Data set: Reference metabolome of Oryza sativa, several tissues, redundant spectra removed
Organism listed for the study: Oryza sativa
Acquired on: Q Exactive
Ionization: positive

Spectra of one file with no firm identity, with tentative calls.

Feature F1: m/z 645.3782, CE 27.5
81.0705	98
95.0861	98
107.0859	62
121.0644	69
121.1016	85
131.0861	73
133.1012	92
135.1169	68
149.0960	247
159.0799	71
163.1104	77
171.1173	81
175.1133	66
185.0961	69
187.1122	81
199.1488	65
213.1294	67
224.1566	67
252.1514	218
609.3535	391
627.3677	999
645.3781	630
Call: Fragments: 627.3677 C40H51O6+, 149.0960 C10H13O+, 95.0861 C7H11+, 81.0705 C6H9+. Best ion formula, uncertain: C40H53O7+. Confidence 0.55.

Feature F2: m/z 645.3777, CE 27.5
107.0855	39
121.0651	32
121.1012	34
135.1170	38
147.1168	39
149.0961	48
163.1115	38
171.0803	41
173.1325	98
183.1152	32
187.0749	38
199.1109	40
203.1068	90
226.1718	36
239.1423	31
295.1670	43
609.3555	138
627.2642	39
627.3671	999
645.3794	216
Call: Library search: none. Candidate ion formulas, none certain: C38H54NaO7+ (score 0.14, explains 89%). Neutral losses: H2O to 627.3671. By mass alone: 173.1325 C13H17+.

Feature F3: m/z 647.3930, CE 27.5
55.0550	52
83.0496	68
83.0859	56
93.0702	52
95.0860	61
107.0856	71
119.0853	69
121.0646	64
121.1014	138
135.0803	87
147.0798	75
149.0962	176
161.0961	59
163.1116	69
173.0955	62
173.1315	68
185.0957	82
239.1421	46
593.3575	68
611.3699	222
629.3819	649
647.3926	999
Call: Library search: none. Candidate ion formulas, none certain: C38H56NaO7+ (score 0.16, explains 88%). Neutral losses: H2O to 629.3819. By mass alone: 149.0962 C10H13O+, 135.0803 C9H11O+, 121.1014 C9H13+, 119.0853 C9H11+, 107.0856 C8H11+.

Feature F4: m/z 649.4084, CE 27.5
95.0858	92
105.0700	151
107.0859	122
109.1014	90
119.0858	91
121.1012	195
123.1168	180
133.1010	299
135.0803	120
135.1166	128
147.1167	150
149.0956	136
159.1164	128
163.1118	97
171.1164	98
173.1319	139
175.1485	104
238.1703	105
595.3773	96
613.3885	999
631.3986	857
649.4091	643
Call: Assigned ions: 631.3986 C40H55O6+, 613.3885 C40H53O5+, 133.1010 C10H13+, 121.1012 C9H13+. Best ion formula, uncertain: C40H57O7+. Confidence 0.70.

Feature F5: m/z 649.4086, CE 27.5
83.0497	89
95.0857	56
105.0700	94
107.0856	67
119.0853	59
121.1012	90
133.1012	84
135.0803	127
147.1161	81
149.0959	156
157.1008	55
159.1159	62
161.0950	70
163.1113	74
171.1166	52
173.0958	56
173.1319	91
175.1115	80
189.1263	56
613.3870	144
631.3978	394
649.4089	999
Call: Fragment formulas: 631.3978 C40H55O6+, 149.0959 C10H13O+. Best ion formula, uncertain: C40H57O7+. Confidence 0.70.

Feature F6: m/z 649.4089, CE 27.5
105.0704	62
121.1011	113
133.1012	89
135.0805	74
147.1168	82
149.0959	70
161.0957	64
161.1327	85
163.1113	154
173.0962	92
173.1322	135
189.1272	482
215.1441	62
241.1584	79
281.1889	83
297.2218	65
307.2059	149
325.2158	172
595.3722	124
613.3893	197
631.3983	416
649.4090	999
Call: Fragments: 631.3983 C40H55O6+, 613.3893 C40H53O5+, 325.2158 C22H29O2+, 189.1272 C13H17O+. Best ion formula, uncertain: C40H57O7+. Confidence 0.70.

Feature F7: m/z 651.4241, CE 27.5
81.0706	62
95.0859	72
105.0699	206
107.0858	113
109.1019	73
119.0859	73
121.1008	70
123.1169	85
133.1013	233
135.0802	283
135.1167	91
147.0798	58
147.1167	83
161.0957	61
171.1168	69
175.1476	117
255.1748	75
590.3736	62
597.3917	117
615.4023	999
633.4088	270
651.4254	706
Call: Assigned ions: 615.4023 C40H55O5+, 135.0802 C9H11O+. Best ion formula, uncertain: C40H59O7+. Confidence 0.59.

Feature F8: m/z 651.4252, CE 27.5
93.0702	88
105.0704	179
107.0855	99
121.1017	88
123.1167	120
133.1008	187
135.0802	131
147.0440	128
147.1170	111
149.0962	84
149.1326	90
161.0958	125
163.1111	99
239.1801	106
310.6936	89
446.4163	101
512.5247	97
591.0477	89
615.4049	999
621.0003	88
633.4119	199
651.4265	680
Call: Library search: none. Candidate ion formulas, none certain: C33H64O10P+ (score 0.51, explains 75%); C38H60NaO7+ (score 0.22, explains 75%); C41H55N4O3+ (score 0.08, explains 73%). The first would be C33H63O10P as [M+H]+. Under C33H64O10P+: fragment formulas: 633.4119 C33H62O9P+, 615.4049 C33H60O8P+. Neutral losses: 2 H2O to 615.4049.

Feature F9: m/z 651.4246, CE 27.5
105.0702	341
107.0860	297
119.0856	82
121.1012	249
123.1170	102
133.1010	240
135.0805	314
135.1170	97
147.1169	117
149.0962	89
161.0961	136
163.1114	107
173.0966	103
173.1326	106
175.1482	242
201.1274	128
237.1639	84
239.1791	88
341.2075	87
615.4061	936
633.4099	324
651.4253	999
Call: Main product ions: 615.4061 C40H55O5+, 105.0702 C8H9+. Best ion formula, uncertain: C40H59O7+. Confidence 0.59.

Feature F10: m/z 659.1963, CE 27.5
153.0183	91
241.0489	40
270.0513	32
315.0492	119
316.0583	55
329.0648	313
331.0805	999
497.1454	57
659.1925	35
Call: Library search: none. Candidate ion formulas, none certain: C32H35O15+ (score 0.90, explains 95%). The first would be C32H34O15 as [M+H]+. Under C32H35O15+: fragments: 497.1454 C26H25O10+, 331.0805 C17H15O7+, 329.0648 C17H13O7+, 315.0492 C16H11O7+, 241.0489 C14H9O4+, 153.0183 C7H5O4+.

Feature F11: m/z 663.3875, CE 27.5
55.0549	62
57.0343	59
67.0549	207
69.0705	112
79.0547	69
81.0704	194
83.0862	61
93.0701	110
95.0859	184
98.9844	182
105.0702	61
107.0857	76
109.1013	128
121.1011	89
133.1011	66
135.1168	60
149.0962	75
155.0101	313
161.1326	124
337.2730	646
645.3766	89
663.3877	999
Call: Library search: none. Candidate ion formulas, none certain: C33H60O11P+ (score 0.40, explains 100%). Neutral losses: H2O to 645.3766. By mass alone: 161.1326 C12H17+, 109.1013 C8H13+, 95.0859 C7H11+, 81.0704 C6H9+, 67.0549 C5H7+.

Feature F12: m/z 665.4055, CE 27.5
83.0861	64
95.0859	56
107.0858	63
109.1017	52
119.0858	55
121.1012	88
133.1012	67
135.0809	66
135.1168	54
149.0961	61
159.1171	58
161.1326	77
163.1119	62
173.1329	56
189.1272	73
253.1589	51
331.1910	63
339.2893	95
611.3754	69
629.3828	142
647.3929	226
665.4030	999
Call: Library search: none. Candidate ion formulas, none certain: C40H57O8+ (score 0.90, explains 100%). The first would be C40H56O8 as [M+H]+. Neutral losses: 3 H2O to 611.3754. By mass alone: 161.1326 C12H17+, 135.0809 C9H11O+, 133.1012 C10H13+, 121.1012 C9H13+, 83.0861 C6H11+.

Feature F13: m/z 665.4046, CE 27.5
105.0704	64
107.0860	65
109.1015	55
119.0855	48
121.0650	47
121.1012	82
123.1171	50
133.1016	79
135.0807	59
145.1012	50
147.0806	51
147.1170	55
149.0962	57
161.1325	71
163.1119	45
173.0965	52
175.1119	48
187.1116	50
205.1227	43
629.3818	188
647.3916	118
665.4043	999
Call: Assigned ions: 629.3818 C40H53O6+, 121.1012 C9H13+. Best ion formula, uncertain: C40H57O8+. Confidence 0.70.

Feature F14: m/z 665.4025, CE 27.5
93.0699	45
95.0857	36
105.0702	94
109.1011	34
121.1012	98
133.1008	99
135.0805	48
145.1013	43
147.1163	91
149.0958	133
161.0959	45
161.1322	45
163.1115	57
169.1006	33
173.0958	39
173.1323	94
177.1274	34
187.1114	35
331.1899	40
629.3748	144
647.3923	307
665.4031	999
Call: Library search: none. Formula: undetermined. Neutral losses: H2O to 647.3923. By mass alone: 173.1323 C13H17+, 147.1163 C11H15+, 133.1008 C10H13+, 121.1012 C9H13+, 105.0702 C8H9+.

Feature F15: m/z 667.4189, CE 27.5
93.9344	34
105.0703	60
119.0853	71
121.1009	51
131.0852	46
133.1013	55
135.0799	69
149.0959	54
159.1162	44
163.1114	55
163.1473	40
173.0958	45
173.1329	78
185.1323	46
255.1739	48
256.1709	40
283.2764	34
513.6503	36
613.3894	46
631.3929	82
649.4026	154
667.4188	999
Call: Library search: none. Formula: undetermined. Neutral losses: 3 H2O to 613.3894. By mass alone: 173.1329 C13H17+, 133.1013 C10H13+, 121.1009 C9H13+, 119.0853 C9H11+, 105.0703 C8H9+.

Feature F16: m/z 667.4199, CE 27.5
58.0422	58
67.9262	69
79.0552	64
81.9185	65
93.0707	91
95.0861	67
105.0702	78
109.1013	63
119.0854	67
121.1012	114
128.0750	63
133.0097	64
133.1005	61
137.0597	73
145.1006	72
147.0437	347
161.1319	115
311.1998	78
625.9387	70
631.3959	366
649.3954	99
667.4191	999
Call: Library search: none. Formula: undetermined. By mass alone: 161.1319 C12H17+, 145.1006 C11H13+, 121.1012 C9H13+, 105.0702 C8H9+, 95.0861 C7H11+.

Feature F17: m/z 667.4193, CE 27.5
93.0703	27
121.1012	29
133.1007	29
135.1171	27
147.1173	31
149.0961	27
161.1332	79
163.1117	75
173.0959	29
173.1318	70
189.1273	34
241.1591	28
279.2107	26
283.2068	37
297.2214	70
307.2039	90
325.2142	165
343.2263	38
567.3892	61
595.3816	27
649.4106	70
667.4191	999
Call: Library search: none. Formula: undetermined. Neutral losses: H2O to 649.4106. By mass alone: 163.1117 C11H15O+, 161.1332 C12H17+, 147.1173 C11H15+, 133.1007 C10H13+, 121.1012 C9H13+.

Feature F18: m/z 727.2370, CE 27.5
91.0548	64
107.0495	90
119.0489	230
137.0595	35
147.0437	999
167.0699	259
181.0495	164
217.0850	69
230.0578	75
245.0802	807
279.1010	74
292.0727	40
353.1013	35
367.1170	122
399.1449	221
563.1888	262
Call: Likely formula C40H38O13 ([M+H]+, ion C40H39O13+). Confidence 0.71.
Chance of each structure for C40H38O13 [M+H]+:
10% COc1cc(C2OC(c3cc(OC)c(O)c(OC)c3)C(COC(=O)C=Cc3ccc(O)cc3)C2COC(=O)C=Cc2ccc(O)cc2)cc(C=O)c1O
90% not listed

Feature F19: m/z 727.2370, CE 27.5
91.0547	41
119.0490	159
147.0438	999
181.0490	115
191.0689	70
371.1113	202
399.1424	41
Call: Fragment formulas: 399.1424 C22H23O7+, 371.1113 C20H19O7+, 181.0490 C9H9O4+, 147.0438 C9H7O2+, 119.0490 C8H7O+, 91.0547 C7H7+. Best ion formula, uncertain: C40H39O13+. Confidence 0.77.

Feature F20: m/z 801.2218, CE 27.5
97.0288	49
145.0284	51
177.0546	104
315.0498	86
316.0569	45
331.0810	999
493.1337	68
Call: Main product ions: 331.0810 C17H15O7+, 177.0546 C10H9O3+. Best ion formula, uncertain: C38H41O19+. Confidence 0.63.

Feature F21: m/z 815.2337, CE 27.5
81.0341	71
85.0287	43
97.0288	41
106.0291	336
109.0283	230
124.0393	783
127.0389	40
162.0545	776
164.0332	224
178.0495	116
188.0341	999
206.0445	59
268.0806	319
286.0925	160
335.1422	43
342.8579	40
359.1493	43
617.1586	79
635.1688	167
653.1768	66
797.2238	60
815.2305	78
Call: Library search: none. Formula: undetermined. By mass alone: 124.0393 C6H6NO2+, 109.0283 C6H5O2+, 81.0341 C5H5O+.
